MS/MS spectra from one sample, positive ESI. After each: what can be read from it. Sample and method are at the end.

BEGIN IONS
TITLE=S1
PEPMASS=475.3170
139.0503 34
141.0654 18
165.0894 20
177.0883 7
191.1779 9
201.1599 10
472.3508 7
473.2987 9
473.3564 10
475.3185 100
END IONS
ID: Ion formula probably C27H43N2O5+. RT 5.6 min.

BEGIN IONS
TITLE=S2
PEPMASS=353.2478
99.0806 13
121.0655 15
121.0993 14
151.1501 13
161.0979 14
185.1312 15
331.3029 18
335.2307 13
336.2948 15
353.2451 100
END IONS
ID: The ion is C24H33O2+. This scan alone may not settle the call. RT 5.7 min.

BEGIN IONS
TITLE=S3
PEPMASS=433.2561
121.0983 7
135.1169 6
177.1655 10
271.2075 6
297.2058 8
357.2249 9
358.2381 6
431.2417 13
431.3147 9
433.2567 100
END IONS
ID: Small ions: 135.1169 C10H15+. RT 5.8 min.

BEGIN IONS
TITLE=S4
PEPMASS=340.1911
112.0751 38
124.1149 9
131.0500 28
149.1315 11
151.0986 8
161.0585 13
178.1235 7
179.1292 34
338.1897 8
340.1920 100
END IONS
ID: Ion formula probably C21H26NO3+. RT 5.9 min.

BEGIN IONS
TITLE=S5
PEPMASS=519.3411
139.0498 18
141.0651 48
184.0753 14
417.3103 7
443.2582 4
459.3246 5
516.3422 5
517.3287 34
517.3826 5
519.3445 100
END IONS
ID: Small ions: 141.0651 C6H9N2O2+, 139.0498 C6H7N2O2+. RT 6.0 min.

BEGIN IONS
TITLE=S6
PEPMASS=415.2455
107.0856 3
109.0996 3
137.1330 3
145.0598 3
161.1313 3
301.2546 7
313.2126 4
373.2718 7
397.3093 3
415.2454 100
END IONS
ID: Small ions: 145.0598 C5H9N2O3+, 107.0856 C8H11+. RT 6.0 min.

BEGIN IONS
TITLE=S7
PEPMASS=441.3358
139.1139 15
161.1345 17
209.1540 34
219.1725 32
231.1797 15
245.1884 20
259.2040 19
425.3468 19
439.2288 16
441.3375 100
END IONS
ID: The ion is C29H45O3+. This scan alone may not settle the call. RT 6.1 min.

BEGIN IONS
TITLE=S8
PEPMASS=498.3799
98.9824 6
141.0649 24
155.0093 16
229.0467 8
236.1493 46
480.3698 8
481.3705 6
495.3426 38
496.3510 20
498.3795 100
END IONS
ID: Ion formula probably C28H52NO6+. This scan alone may not settle the call. RT 6.1 min.

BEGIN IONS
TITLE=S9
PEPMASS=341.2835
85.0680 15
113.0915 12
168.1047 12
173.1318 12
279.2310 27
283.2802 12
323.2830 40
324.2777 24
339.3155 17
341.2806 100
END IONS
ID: Small ions: 173.1318 C13H17+. RT 6.2 min.

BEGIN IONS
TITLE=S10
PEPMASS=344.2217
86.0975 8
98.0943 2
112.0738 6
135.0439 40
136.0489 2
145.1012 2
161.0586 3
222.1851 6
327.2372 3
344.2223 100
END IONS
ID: [M+H]+ of C21H29NO3; a weak lead is Piperolein B, O=C(CCCCCCC=Cc1ccc2c(c1)OCO2)N1CCCCC1 or something close to it. Confidence 0.58. RT 6.2 min.
Peak formulas, by exact mass: 135.0439 C8H7O2+; 145.1012 C11H13+; 161.0586 C10H9O2+; 222.1851 C14H24NO+; 344.2223 precursor
Ranked candidates for C21H29NO3 [M+H]+: Piperolein B, O=C(CCCCCCC=Cc1ccc2c(c1)OCO2)N1CCCCC1: 0.43; O=C(CCCCCCCC=Cc1ccc2c(c1)OCO2)N1CCCC1: 0.07; other: 0.50

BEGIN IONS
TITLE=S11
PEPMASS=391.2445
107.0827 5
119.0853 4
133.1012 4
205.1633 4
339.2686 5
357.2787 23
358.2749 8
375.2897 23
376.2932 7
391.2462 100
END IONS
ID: Small ions: 133.1012 C10H13+, 119.0853 C9H11+. RT 6.4 min.

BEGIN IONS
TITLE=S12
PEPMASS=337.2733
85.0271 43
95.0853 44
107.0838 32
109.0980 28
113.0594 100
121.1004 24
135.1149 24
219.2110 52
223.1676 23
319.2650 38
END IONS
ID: The ion is C21H37O3+. RT 6.7 min.

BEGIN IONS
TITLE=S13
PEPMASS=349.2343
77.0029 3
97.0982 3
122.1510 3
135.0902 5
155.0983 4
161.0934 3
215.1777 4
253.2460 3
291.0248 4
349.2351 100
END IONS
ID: Ion formula probably C19H34NaO4+. Another ion of the same compound would help confirm this. RT 6.7 min.

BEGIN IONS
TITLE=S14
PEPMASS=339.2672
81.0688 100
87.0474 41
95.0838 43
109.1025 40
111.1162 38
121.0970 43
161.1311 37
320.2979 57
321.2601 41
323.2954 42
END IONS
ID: Ion formula probably C24H35O+. Another ion of the same compound would help confirm this. RT 6.8 min.

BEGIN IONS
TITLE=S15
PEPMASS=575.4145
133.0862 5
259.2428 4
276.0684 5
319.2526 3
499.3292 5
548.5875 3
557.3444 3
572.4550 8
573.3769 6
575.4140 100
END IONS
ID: Ion formula probably C29H60NaO9+. Another ion of the same compound would help confirm this. RT 7.0 min.

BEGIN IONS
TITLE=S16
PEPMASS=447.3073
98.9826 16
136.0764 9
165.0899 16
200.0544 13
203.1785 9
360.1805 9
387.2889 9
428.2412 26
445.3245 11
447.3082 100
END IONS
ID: Not annotated. RT 7.4 min.

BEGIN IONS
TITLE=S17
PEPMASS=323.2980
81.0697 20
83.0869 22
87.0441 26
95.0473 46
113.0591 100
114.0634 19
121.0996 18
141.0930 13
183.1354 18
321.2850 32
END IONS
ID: Small ions: 87.0441 C4H7O2+, 81.0697 C6H9+. RT 7.6 min.

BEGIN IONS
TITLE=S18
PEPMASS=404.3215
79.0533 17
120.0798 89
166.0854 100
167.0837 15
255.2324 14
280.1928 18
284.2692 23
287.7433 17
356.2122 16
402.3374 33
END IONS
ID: Small ions: 120.0798 C8H10N+. RT 7.6 min.

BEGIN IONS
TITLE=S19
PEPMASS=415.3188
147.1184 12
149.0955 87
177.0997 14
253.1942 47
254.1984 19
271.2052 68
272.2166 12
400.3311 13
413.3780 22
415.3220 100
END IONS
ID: Ion formula probably C27H43O3+. Confidence 0.68. RT 7.7 min.
Peak formulas, by exact mass: 149.0955 C10H13O+; 253.1942 C19H25+; 271.2052 C19H27O+; 415.3220 precursor
Ranked candidates for C27H42O3 [M+H]+: diosgenin, CC1CCC2(OC1)OC1CC3C4CC=C5CC(O)CCC5(C)C4CCC3(C)C1C2C: 0.26; other: 0.74

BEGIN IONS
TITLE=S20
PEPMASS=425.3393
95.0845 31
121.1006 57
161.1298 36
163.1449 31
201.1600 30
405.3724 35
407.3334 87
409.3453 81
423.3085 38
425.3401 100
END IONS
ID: Ion formula probably C29H45O2+. This scan alone may not settle the call. RT 7.7 min.

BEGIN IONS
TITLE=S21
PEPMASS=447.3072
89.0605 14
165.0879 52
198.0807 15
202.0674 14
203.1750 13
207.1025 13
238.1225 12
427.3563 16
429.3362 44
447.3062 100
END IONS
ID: Ion formula probably C25H44NaO5+. Another ion of the same compound would help confirm this. RT 7.7 min.

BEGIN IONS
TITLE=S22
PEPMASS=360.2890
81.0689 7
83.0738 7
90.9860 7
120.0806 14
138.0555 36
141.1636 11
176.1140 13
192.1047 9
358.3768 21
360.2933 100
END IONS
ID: Small ions: 141.1636 C10H21+, 120.0806 C8H10N+. RT 7.8 min.

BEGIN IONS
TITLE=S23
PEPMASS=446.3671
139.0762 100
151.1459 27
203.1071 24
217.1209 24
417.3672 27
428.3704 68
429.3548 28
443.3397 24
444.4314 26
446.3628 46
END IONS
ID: No annotation. RT 9.3 min.

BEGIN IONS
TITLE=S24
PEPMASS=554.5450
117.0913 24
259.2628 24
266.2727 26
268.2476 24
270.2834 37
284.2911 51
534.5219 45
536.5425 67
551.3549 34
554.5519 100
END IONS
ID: Small ions: 117.0913 C6H13O2+. RT 10.5 min.

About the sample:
Sample origin: Homo sapiens
Mass spectrometer: maXis impact HD
Extract: 90% ethanol-water
Method: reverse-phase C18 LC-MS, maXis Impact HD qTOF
Material: stool (fecal swab)
Dataset: American Gut Phase 1 - Metabolomics
